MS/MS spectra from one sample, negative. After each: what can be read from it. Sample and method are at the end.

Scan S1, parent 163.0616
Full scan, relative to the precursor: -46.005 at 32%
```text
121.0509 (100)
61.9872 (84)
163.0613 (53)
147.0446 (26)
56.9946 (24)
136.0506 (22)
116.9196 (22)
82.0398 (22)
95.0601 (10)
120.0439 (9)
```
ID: Tentative composition C7H7N4O-. Another ion of the same compound would help confirm this. Observed at 6.0 min. Energy setting: 35.

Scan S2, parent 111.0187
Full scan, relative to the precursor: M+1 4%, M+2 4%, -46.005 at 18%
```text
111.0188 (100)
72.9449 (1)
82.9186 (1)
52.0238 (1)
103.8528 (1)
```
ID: Reads as inorganic or metal-containing ion. Estimated probability 0.65. Observed at 6.0 min. Energy setting: 35.

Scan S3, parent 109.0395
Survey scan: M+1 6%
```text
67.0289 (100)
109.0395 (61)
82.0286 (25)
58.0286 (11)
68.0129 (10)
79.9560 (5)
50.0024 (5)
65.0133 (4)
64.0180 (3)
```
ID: Neutral losses: HCN to 82.0286, C2H2O to 67.0289. By mass alone: 82.0286 C4H4NO-, 68.0129 C3H2NO-, 67.0289 C3H3N2-. Observed at 6.0 min. Energy setting: 35.

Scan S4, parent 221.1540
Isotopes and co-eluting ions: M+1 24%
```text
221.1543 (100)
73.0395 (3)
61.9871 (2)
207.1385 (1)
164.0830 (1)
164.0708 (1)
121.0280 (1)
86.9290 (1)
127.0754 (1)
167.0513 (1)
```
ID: By mass alone: 127.0754 C7H11O2-. Observed at 6.1 min. Energy setting: 35.

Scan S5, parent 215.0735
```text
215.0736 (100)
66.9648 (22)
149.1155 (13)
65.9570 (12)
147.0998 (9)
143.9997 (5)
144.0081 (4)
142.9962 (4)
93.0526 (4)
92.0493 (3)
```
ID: Unknown. Observed at 6.1 min. Energy setting: 35.

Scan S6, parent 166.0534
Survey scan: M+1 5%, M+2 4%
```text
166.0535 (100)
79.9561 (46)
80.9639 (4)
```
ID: Reads as inorganic or metal-containing ion. This scan alone may not settle the call. Estimated probability 0.78. Observed at 6.1 min. Energy setting: 35.

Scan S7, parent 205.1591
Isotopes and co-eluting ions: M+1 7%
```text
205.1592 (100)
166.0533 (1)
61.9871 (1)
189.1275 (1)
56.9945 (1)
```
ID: Tentative composition C14H21O-. Observed at 6.1 min. Energy setting: 35.

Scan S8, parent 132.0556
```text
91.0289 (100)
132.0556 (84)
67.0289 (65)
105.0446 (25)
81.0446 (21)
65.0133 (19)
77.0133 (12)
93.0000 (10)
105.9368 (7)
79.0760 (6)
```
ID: Neutral losses: HCN to 105.0446. By mass alone: 105.0446 C6H5N2-, 91.0289 C5H3N2-. Observed at 6.2 min. Energy setting: 35.

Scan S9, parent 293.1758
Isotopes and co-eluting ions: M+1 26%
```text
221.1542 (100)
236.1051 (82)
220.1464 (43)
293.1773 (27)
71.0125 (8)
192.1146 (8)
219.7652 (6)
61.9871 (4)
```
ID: The ion is C17H25O4-. This scan alone may not settle the call. Observed at 6.2 min. Energy setting: 35.

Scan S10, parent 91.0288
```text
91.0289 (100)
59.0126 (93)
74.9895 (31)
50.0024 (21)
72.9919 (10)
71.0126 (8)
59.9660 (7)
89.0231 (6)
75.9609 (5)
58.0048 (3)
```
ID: Not annotated. The spectrum may be mixed. Observed at 6.2 min. Energy setting: 35.

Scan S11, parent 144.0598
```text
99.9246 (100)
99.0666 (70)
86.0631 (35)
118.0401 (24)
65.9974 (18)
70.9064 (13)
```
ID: Unassigned. Observed at 6.2 min. Energy setting: 35.

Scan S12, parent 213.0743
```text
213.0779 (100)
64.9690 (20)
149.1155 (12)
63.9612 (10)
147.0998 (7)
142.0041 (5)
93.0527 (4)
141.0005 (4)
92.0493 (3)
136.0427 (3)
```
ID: By mass alone: 92.0493 C6H6N-. The spectrum may be mixed. Observed at 6.2 min. Energy setting: 35.

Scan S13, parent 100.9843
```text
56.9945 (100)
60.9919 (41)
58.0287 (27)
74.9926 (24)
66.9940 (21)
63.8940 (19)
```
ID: Neutral losses: CO2 to 56.9945. Observed at 6.2 min. Energy setting: 35.

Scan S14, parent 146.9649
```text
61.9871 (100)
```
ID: Reads as inorganic or metal-containing ion. Estimated probability 0.65. Observed at 6.2 min. Energy setting: 35.

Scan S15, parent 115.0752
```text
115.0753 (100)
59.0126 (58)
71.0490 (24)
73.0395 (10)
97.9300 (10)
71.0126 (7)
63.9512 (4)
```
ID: Neutral losses: C4H8 to 59.0126. By mass alone: 73.0395 C2H5N2O-, 71.0126 C3H3O2-, 59.0126 C2H3O2-. The spectrum may be mixed. Observed at 6.2 min. Energy setting: 35.

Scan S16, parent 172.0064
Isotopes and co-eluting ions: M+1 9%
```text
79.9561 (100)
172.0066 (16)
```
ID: Reads as inorganic or metal-containing ion. Estimated probability 0.80. Observed at 6.3 min. Energy setting: 35.

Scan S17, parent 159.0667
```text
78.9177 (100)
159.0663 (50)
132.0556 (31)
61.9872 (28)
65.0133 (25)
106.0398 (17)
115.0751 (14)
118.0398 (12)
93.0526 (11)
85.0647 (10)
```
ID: Tentative composition C8H7N4-. This scan alone may not settle the call. Observed at 6.3 min. Energy setting: 35.

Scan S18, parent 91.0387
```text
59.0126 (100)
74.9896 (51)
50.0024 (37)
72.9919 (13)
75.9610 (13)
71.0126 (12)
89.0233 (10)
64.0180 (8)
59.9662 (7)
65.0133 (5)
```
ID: Neutral losses: CH4O to 59.0126. By mass alone: 89.0233 C3H5O3-, 59.0126 C2H3O2-. Observed at 6.3 min. Energy setting: 35.

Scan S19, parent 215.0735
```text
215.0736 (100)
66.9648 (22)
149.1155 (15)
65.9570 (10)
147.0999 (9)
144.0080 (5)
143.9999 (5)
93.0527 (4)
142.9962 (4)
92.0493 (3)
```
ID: Not annotated. Observed at 6.3 min. Energy setting: 35.

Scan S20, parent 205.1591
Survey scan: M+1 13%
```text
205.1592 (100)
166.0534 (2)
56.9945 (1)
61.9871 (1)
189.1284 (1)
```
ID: Tentative composition C14H21O-. Observed at 6.3 min. Energy setting: 35.

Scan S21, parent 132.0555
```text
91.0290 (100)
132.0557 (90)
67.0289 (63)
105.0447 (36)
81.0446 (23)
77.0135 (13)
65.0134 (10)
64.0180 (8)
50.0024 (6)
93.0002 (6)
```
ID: Neutral losses: HCN to 105.0447. By mass alone: 105.0447 C6H5N2-, 91.0290 C5H3N2-, 64.0180 C4H2N-. Observed at 6.4 min. Energy setting: 35.

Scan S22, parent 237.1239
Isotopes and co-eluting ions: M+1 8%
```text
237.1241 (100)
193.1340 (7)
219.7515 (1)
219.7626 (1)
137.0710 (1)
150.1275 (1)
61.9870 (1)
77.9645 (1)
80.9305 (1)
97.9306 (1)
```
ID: By mass alone: 150.1275 C10H16N-, 137.0710 C7H9N2O-. Observed at 6.4 min. Energy setting: 35.

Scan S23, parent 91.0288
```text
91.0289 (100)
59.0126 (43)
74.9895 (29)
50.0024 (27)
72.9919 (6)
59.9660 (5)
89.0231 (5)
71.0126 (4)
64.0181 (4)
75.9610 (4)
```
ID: By mass alone: 64.0181 C4H2N-. The spectrum may be mixed. Observed at 6.4 min. Energy setting: 35.

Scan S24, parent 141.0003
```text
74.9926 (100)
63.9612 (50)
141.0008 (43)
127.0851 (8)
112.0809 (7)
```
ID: Reads as inorganic or metal-containing ion. This scan alone may not settle the call. Estimated probability 0.78. Observed at 6.4 min. Energy setting: 35.

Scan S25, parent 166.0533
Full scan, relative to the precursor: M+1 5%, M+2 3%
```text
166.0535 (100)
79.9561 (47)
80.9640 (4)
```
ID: Reads as inorganic or metal-containing ion. This scan alone may not settle the call. Estimated probability 0.78. Observed at 6.4 min. Energy setting: 35.

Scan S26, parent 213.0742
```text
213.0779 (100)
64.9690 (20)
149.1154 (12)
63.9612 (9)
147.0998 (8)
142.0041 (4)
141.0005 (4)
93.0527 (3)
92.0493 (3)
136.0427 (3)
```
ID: By mass alone: 92.0493 C6H6N-. The spectrum may be mixed. Observed at 6.4 min. Energy setting: 35.

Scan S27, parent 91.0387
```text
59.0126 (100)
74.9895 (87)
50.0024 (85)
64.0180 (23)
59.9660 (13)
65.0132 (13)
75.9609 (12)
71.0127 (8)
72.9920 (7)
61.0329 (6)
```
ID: Neutral losses: CH4O to 59.0126. By mass alone: 59.0126 C2H3O2-. The spectrum may be mixed. Observed at 6.5 min. Energy setting: 35.

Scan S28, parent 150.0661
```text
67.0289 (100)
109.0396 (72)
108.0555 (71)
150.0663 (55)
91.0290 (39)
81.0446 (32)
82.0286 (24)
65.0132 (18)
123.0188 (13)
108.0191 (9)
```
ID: Neutral losses: C2H2O to 108.0555. By mass alone: 109.0396 C5H5N2O-, 108.0555 C5H6N3-, 108.0191 C4H2N3O-, 91.0290 C5H3N2-, 82.0286 C4H4NO-, 81.0446 C4H5N2-, 67.0289 C3H3N2-. Observed at 6.5 min. Energy setting: 35.

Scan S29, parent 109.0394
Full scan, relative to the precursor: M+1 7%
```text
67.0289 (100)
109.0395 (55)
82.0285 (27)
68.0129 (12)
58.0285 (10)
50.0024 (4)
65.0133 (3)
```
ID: Neutral losses: HCN to 82.0285, C2H2O to 67.0289. By mass alone: 82.0285 C4H4NO-, 68.0129 C3H2NO-, 67.0289 C3H3N2-. Observed at 6.5 min. Energy setting: 35.

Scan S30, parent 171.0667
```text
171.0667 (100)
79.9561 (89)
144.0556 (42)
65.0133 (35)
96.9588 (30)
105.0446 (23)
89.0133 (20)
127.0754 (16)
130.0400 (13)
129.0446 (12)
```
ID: The ion is C9H7N4-. May be an in-source fragment. Estimated probability 0.90. Observed at 6.5 min. Energy setting: 35.
Annotated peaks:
  171.0667 C9H7N4- (precursor)
  144.0556 C8H6N3- loss of HCN
  130.0400 C7H4N3- loss of C2H3N
  129.0446 C8H5N2- loss of CH2N2
  105.0446 C6H5N2- loss of C3H2N2
  65.0133 C3HN2-

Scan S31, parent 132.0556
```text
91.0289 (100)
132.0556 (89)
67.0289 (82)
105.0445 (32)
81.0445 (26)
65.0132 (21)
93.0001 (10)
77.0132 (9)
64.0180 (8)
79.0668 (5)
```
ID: Neutral losses: HCN to 105.0445. By mass alone: 105.0445 C6H5N2-, 91.0289 C5H3N2-, 64.0180 C4H2N-. Observed at 6.6 min. Energy setting: 35.

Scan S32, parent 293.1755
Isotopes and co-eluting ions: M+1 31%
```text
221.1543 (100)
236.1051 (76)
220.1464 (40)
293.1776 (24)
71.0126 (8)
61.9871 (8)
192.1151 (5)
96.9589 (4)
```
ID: The ion is C17H25O4-. This scan alone may not settle the call. Observed at 6.6 min. Energy setting: 35.

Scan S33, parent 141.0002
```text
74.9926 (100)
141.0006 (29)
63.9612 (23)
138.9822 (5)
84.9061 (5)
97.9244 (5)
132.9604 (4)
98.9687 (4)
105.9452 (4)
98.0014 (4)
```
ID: Reads as inorganic or metal-containing ion. This scan alone may not settle the call. Estimated probability 0.78. Observed at 6.6 min. Energy setting: 35.

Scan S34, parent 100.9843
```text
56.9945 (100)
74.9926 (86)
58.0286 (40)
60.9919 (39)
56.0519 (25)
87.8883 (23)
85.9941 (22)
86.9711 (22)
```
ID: Neutral losses: CO2 to 56.9945. Observed at 6.6 min. Energy setting: 35.

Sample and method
Instrument: Q Exactive
Run details: time: 48 hours; dose: 90 nM; material: marine particulate matter on filter; treatment: 13C7,15N-labelled homarine; setting: Puget Sound seawater, 8 m depth, summer; method: HILIC negative mode DDA; latitude and longitude as deposited: 48.15 N, 123.01 W
Data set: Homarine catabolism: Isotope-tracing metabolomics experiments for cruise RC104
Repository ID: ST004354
